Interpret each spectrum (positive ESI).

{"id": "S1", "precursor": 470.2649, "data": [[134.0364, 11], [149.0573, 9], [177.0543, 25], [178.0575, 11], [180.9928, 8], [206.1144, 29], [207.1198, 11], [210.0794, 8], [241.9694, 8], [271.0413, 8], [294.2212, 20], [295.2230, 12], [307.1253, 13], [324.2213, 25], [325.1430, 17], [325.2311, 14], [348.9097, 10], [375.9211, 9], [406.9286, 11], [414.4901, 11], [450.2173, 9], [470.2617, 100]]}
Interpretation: Likely formula C26H35N3O5 ([M+H]+, ion C26H36N3O5+). This scan alone may not settle the call. Eluted at 164 s.
Peak assignments: 177.0543 C10H9O3+; 294.2212 C21H28N+; 325.1430 C20H21O4+; 470.2617 C26H36N3O5+ precursor

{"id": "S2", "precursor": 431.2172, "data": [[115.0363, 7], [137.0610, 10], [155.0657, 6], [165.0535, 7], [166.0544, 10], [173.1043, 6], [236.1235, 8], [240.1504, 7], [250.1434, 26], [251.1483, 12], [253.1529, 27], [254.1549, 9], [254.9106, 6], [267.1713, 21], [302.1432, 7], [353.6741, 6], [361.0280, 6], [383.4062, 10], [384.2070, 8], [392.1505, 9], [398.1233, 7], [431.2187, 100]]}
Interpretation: Tentative composition C23H31N2O6+. This scan alone may not settle the call. Eluted at 169 s.
Peak assignments: 155.0657 C3H11N2O5+; 165.0535 C9H9O3+; 250.1434 C14H20NO3+; 253.1529 C13H21N2O3+; 431.2187 C23H31N2O6+ precursor

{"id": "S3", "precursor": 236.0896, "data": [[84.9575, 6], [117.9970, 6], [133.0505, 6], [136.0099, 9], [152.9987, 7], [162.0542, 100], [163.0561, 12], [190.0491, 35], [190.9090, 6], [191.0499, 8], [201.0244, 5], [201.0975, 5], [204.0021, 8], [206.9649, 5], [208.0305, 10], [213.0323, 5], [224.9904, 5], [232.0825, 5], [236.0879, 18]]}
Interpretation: Likely formula C12H13NO4 ([M+H]+, ion C12H14NO4+). This scan alone may not settle the call. Eluted at 174 s.
Peak assignments: 133.0505 C5H9O4+; 162.0542 C9H8NO2+ (loss of C3H6O2); 190.0491 C10H8NO3+ (loss of C2H6O)

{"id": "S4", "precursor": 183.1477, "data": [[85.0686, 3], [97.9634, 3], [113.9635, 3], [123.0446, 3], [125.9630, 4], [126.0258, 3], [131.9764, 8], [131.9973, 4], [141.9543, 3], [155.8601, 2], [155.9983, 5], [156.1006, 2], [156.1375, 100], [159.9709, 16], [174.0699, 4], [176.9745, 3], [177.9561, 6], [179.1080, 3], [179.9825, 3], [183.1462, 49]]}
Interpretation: Likely formula C10H18N2O ([M+H]+, ion C10H19N2O+). This scan alone may not settle the call. Eluted at 182 s.
Peak assignments: 156.1375 C9H18NO+ (loss of HCN)

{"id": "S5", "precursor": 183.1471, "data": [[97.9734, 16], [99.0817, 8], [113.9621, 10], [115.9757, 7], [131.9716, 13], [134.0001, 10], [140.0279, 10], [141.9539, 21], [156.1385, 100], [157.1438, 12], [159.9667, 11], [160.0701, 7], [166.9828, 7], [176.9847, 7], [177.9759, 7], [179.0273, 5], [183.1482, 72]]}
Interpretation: Likely formula C10H18N2O ([M+H]+, ion C10H19N2O+). Eluted at 183 s.

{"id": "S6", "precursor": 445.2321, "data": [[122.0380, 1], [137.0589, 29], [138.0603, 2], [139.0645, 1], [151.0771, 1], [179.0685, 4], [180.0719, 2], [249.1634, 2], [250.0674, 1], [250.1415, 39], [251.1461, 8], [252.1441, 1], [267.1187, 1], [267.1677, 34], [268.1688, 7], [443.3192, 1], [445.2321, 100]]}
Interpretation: [M+H]+ of C24H32N2O6; best candidate, uncertain: JBIR-94, COc1cc(CCC(=O)NCCCCNC(=O)CCc2ccc(O)c(OC)c2)ccc1O. Class: Phenols. Eluted at 186 s.
Peak assignments: 137.0589 C8H9O2+; 179.0685 C10H11O3+; 249.1634 C19H21+; 250.1415 C14H20NO3+; 267.1677 C14H23N2O3+; 445.2321 C24H33N2O6+ precursor
Structure candidates for C24H32N2O6 [M+H]+, most likely first: 0.66 JBIR-94, COc1cc(CCC(=O)NCCCCNC(=O)CCc2ccc(O)c(OC)c2)ccc1O; 0.34 none of these

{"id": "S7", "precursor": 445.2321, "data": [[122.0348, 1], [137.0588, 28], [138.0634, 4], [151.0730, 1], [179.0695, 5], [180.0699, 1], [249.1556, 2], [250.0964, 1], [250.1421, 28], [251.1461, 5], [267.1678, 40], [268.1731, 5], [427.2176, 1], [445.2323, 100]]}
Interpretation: [M+H]+ of C24H32N2O6; best candidate, uncertain: JBIR-94, COc1cc(CCC(=O)NCCCCNC(=O)CCc2ccc(O)c(OC)c2)ccc1O. Class: Phenols. Eluted at 187 s.
Peak assignments: 137.0588 C8H9O2+; 179.0695 C10H11O3+; 250.1421 C14H20NO3+; 267.1678 C14H23N2O3+; 445.2323 C24H33N2O6+ precursor
Structure candidates for C24H32N2O6 [M+H]+, most likely first: 0.66 JBIR-94, COc1cc(CCC(=O)NCCCCNC(=O)CCc2ccc(O)c(OC)c2)ccc1O; 0.34 none of these

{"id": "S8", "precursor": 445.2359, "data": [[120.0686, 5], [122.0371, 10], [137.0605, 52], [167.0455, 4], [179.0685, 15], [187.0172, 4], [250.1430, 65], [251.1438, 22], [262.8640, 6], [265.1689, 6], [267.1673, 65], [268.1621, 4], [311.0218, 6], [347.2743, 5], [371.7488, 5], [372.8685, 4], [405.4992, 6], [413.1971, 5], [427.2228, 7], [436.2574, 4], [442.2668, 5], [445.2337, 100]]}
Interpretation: Ranked ion formulas (unconfirmed): C21H37N2O6S+ (73% of fragment height). Eluted at 188 s.

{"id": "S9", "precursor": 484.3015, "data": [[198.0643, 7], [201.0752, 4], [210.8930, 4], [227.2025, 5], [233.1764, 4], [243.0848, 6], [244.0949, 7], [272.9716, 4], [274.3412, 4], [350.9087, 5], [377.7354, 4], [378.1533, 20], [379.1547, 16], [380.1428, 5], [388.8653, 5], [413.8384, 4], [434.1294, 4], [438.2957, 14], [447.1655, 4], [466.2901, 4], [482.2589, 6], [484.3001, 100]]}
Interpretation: Precursor loses H2O to 466.2901, CH2O2 to 438.2957. Eluted at 195 s.

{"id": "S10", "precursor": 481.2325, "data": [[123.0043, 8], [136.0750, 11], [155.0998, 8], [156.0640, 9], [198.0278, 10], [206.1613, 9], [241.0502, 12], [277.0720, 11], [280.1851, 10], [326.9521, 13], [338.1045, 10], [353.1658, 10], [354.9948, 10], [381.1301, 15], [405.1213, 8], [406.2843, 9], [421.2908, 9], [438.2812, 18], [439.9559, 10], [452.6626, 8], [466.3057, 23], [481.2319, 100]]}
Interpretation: Tentative composition C25H34N2NaO6+. This ion alone may not settle the call. Eluted at 197 s.

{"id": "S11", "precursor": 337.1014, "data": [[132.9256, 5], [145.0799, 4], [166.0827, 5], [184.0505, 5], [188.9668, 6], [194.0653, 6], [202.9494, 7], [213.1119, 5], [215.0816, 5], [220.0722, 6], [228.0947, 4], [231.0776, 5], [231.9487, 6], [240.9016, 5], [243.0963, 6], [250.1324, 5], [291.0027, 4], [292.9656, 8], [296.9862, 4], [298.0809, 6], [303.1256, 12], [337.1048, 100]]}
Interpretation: Ion formula C18H18NaO5+; adduct and structure open. This ion alone may not settle the call. Eluted at 198 s.

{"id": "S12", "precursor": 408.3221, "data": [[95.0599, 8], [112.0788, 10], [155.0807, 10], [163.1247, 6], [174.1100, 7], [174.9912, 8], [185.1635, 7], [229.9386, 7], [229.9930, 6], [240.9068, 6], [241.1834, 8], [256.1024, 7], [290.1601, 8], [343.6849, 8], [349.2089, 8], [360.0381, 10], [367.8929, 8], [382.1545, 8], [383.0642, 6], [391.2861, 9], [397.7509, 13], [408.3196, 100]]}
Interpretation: Tentative composition C23H42N3O3+. This scan alone may not settle the call. Eluted at 220 s.

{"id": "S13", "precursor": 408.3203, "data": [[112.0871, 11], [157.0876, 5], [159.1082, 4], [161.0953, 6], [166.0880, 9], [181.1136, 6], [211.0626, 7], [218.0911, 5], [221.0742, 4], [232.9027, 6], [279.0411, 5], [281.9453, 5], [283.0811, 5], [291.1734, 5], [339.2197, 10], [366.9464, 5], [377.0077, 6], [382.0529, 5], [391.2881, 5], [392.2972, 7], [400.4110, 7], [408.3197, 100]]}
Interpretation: Tentative composition C23H42N3O3+. This scan alone may not settle the call. Eluted at 221 s.

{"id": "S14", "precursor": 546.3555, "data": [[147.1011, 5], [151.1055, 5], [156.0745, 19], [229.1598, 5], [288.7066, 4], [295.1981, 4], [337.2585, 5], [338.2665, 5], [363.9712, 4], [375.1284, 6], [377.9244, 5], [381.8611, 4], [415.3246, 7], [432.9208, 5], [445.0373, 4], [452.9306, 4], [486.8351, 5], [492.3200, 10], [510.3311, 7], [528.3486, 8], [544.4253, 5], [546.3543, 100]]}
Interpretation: Ion formula C30H48N3O6+; adduct and structure open. This scan alone may not settle the call. Eluted at 223 s.

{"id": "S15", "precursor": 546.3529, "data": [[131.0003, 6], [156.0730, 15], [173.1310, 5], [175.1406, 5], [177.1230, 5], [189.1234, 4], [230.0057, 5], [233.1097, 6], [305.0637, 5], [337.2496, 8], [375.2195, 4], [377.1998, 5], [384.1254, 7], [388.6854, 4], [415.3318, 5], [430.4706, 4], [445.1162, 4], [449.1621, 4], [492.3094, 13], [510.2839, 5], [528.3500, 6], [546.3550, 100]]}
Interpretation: Tentative composition C30H48N3O6+. This scan alone may not settle the call. Eluted at 224 s.

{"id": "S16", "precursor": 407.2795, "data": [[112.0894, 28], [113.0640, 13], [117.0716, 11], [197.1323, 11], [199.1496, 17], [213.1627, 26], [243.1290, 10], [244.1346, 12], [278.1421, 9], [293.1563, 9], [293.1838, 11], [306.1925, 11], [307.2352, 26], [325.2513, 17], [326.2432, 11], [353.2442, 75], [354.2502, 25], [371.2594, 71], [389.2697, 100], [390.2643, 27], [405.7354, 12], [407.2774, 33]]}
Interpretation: Tentative composition C24H39O5+. Eluted at 226 s.
Peak assignments: 197.1323 C15H17+; 213.1627 C16H21+; 325.2513 C23H33O+ (loss of CH6O4); 353.2442 C24H33O2+ (loss of 3 H2O); 371.2594 C24H35O3+ (loss of 2 H2O); 389.2697 C24H37O4+ (loss of H2O); 407.2774 C24H39O5+ precursor

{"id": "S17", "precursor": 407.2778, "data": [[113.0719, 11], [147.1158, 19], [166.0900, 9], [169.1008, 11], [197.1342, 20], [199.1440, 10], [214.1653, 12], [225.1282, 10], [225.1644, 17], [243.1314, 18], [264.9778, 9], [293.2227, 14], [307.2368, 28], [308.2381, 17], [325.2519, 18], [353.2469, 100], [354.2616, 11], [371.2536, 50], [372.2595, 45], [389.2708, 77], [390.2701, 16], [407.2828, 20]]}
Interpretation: Ion formula C24H39O5+; adduct and structure open. Eluted at 227 s.

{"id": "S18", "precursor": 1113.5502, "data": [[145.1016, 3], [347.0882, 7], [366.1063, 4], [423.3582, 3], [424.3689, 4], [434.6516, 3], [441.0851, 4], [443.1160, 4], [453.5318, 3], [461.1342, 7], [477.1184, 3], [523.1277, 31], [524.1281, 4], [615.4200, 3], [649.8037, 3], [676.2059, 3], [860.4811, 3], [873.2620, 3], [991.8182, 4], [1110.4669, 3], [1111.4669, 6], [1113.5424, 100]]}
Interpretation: Tentative composition C53H86NaO23+. This scan alone may not settle the call. Eluted at 229 s.

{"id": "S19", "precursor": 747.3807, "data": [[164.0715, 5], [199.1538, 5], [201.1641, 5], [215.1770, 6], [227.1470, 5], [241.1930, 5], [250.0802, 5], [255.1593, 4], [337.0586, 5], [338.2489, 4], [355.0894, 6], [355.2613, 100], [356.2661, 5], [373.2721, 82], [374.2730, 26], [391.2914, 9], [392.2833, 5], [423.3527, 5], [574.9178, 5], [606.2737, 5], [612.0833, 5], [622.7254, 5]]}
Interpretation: Tentative composition C36H59O16+. Eluted at 232 s.
Peak assignments: 201.1641 C15H21+; 215.1770 C16H23+; 241.1930 C18H25+; 255.1593 C14H23O4+; 337.0586 C8H17O14+; 355.2613 C24H35O2+; 373.2721 C24H37O3+

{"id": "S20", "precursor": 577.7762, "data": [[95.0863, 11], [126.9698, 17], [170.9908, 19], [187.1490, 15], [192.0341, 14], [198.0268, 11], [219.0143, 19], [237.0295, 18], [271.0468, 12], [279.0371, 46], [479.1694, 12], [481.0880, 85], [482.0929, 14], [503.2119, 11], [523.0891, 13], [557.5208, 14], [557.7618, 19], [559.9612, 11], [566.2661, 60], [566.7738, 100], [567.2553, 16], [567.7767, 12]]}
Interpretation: By mass alone: 95.0863 C7H11+. Eluted at 234 s.

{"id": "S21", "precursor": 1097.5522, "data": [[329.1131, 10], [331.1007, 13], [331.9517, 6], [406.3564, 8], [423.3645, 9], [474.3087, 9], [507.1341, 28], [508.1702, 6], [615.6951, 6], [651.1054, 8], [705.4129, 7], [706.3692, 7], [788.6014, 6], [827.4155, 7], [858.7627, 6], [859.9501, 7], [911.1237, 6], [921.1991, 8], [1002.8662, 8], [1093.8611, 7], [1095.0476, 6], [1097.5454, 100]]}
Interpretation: Tentative composition C53H86NaO22+. This scan alone may not settle the call. Eluted at 234 s.

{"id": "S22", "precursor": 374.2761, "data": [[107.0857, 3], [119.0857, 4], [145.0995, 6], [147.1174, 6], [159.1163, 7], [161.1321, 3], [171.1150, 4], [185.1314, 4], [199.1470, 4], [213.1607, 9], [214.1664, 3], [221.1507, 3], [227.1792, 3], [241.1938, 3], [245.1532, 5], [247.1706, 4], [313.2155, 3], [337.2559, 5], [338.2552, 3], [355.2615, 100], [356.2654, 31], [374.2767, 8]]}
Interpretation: By mass alone: 159.1163 C12H15+, 147.1174 C11H15+. Eluted at 235 s.

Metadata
Organism: Homo sapiens
Instrument: impact
Material: feces
Extract: ethanol-water (9:1)
Clinical group: healthy
Method: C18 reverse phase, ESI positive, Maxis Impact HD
Time: day 24
Title: Malawi Legume Study
